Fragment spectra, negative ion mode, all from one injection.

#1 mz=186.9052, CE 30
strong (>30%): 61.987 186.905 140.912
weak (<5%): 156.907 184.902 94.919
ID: Likely inorganic or metal-containing ion. Confidence 0.80. tR 2.9 min.

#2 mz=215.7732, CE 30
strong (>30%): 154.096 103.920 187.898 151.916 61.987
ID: Likely inorganic or metal-containing ion. Confidence 0.65. tR 2.9 min.

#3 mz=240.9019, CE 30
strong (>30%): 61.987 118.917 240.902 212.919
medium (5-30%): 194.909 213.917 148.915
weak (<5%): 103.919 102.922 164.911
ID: Likely inorganic or metal-containing ion. Confidence 0.80. tR 2.9 min.

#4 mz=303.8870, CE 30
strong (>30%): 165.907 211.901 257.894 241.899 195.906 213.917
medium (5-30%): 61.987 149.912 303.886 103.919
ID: Likely inorganic or metal-containing ion. Confidence 0.80. tR 2.9 min.

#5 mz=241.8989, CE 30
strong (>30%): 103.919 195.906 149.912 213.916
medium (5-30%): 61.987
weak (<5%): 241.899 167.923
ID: Likely inorganic or metal-containing ion. Confidence 0.80. tR 2.9 min.

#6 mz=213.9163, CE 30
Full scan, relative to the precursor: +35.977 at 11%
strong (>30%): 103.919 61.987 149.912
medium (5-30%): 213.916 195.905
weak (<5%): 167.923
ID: Likely inorganic or metal-containing ion. Confidence 0.80. tR 2.9 min.

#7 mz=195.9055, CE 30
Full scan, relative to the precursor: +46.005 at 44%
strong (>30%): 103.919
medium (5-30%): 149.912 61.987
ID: Likely inorganic or metal-containing ion. Confidence 0.80. tR 2.9 min.

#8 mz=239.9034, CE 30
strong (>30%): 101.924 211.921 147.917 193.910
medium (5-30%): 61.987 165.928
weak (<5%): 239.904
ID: Likely inorganic or metal-containing ion. Confidence 0.80. tR 2.9 min.

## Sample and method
Organism or sample type: Arabidopsis thaliana
Acquired on: Thermo Q Exactive HF hybrid Orbitrap
Method: HILIC amide, negative mode
Material: plant tissue
Title: Arabidopsis Nit1 knockout metabolomics
